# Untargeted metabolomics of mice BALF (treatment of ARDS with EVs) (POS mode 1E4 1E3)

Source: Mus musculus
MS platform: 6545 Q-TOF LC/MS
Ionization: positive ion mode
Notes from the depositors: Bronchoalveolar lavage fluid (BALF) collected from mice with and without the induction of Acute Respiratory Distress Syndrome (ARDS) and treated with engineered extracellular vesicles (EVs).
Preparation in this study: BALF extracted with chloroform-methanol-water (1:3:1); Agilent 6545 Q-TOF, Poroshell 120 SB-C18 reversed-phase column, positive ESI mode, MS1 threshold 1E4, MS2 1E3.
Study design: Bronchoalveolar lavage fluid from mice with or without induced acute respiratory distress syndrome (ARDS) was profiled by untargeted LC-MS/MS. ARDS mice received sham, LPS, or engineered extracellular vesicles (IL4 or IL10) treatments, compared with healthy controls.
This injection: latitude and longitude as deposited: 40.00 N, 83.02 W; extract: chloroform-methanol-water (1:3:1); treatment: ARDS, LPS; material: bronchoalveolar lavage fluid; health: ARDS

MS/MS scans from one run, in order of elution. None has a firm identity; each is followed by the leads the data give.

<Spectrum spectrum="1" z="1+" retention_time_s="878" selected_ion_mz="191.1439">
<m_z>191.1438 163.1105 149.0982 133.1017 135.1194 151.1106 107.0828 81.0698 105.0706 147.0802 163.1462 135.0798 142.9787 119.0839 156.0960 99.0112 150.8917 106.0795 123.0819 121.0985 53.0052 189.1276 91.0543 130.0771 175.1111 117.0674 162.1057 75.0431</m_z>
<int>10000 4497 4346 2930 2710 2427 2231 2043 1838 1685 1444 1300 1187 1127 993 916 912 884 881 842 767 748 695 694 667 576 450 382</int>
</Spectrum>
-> Ion formula C13H19O+; adduct and structure open. A better scan would help confirm this.

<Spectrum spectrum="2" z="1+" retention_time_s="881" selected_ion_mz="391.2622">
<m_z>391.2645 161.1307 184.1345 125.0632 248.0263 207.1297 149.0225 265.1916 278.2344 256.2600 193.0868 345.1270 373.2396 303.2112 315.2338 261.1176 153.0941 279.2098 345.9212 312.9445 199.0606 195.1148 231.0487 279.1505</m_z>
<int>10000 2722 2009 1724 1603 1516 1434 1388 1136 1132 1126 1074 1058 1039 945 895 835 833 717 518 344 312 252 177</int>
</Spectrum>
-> Best ion formula, uncertain: C25H36NaO2+. This ion alone may not settle the call.

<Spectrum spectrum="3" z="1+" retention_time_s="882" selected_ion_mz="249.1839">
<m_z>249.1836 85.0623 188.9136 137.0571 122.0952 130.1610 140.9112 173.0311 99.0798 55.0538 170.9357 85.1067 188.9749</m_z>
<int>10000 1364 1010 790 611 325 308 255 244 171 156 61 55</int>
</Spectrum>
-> Ion formula C14H26NaO2+; adduct and structure open. This ion alone may not settle the call.

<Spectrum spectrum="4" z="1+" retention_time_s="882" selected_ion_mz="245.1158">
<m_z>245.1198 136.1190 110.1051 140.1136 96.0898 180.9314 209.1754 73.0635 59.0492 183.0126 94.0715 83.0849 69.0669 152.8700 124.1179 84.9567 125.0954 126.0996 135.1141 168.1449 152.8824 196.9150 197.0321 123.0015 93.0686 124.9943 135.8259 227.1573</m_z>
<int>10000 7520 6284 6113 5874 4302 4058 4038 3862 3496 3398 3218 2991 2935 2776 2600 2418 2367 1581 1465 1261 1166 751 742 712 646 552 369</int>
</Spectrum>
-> Formula: undetermined. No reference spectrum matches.

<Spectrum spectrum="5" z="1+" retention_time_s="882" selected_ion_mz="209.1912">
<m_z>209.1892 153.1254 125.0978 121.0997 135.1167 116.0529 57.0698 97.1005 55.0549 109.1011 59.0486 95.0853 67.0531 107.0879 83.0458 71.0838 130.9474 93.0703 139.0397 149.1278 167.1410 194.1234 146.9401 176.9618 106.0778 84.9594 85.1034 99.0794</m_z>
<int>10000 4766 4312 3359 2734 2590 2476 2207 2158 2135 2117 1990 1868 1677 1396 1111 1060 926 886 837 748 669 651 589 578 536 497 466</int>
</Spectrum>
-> Ion formula C14H25O+; adduct and structure open.

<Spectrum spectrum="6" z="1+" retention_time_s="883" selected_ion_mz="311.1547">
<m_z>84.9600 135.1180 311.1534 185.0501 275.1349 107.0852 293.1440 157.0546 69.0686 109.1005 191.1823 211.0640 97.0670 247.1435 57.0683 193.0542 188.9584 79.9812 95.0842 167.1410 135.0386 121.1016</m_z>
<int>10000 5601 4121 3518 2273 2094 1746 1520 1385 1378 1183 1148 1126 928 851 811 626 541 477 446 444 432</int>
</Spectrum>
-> Neutral losses: H2O to 293.1440. Formula: undetermined. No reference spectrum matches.

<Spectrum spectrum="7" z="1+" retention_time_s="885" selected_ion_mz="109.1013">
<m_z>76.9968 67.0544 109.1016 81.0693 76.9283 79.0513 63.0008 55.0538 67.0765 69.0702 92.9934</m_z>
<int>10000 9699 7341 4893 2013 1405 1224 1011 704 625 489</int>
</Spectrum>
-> Ion formula C8H13+; adduct and structure open.
Annotated peaks: 109.1016 C8H13+ precursor | 81.0693 C6H9+ loss of C2H4 | 69.0702 C5H9+ loss of C3H4 | 67.0544 C5H7+ loss of C3H6 | 55.0538 C4H7+ loss of C4H6

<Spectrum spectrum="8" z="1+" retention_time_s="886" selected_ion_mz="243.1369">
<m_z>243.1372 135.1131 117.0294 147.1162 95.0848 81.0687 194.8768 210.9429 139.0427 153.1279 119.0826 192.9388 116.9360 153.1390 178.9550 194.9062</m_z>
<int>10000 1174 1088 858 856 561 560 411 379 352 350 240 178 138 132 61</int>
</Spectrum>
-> Ion formula C14H20NaO2+; adduct and structure open. This ion alone may not settle the call.

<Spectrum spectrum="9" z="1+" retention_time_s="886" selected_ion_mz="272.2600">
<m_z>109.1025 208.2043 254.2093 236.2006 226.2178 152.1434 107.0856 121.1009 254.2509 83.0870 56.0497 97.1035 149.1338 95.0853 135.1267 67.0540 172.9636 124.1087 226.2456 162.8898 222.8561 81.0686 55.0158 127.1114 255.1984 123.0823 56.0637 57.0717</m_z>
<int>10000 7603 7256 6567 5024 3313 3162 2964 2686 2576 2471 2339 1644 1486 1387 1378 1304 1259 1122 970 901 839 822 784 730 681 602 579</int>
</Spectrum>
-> Best ion formula, uncertain: C16H34NO2+.

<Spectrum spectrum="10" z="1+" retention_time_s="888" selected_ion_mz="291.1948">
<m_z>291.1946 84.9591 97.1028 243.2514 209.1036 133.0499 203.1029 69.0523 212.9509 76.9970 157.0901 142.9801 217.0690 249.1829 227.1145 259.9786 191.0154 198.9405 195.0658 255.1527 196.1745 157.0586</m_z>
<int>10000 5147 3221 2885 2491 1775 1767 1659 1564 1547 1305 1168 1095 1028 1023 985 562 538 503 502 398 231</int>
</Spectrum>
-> Ion formula C16H28NaO3+; adduct and structure open. This ion alone may not settle the call.

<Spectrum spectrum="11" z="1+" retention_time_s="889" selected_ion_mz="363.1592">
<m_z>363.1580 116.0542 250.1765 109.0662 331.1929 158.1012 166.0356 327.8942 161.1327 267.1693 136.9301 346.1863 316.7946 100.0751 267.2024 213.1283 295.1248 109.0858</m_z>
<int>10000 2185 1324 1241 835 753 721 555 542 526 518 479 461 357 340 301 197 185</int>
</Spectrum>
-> Ion formula C21H24NaO4+; adduct and structure open. This ion alone may not settle the call.

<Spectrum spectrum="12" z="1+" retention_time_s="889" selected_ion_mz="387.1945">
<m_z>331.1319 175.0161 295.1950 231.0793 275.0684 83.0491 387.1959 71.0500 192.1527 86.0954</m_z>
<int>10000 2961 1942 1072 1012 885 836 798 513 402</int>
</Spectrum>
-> Neutral losses: C4H8 to 331.1319. Formula: undetermined. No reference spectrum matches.

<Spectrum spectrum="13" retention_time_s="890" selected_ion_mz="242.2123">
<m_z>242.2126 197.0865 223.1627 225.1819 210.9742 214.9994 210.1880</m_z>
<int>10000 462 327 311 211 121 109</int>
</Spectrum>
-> Best ion formula, uncertain: C14H28NO2+.

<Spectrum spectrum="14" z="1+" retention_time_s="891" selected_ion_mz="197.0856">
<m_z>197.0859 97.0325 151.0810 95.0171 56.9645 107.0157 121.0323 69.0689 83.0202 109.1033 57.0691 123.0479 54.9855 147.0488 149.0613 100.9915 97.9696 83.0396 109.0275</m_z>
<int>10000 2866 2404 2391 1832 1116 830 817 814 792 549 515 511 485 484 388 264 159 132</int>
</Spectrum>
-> Neutral losses: CH2O2 to 151.0810. Formula: undetermined. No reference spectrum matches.

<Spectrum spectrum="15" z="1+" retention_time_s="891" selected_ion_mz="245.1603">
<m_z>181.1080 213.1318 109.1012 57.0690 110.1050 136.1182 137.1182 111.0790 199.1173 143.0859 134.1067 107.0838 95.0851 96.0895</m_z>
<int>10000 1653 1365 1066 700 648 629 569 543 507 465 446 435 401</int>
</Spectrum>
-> Formula: undetermined. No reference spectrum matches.

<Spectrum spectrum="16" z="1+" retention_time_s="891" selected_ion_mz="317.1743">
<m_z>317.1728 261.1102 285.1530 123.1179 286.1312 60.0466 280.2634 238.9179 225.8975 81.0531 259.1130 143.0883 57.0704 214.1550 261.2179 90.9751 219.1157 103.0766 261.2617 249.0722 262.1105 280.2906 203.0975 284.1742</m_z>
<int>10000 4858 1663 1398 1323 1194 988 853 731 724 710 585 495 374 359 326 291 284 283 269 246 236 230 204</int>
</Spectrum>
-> Neutral losses: CH5N to 286.1312, C4H8 to 261.1102. Formula: undetermined. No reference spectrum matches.

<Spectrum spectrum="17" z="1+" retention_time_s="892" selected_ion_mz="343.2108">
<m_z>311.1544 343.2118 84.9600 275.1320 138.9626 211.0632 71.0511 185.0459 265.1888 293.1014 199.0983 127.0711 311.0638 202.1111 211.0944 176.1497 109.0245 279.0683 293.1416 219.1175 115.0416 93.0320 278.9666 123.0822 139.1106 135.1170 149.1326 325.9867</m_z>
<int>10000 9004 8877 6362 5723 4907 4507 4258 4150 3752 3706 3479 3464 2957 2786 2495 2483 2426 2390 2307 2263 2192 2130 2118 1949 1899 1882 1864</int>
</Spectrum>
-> Formula: undetermined. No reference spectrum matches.

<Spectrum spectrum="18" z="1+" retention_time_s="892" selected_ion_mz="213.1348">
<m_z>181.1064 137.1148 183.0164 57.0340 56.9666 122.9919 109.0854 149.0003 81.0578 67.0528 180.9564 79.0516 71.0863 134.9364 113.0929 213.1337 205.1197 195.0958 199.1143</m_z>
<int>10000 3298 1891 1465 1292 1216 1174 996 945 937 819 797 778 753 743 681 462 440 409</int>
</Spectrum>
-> Formula: undetermined. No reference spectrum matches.

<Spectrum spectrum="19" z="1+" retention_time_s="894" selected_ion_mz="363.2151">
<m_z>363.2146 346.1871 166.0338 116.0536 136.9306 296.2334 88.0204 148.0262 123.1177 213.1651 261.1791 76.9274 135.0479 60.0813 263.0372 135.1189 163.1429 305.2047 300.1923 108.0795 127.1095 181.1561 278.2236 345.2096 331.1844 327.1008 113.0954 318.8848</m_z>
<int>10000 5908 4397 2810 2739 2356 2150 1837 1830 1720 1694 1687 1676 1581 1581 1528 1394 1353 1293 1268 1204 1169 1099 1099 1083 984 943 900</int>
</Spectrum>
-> Neutral losses: NH3 to 346.1871. Formula: undetermined. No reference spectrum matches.
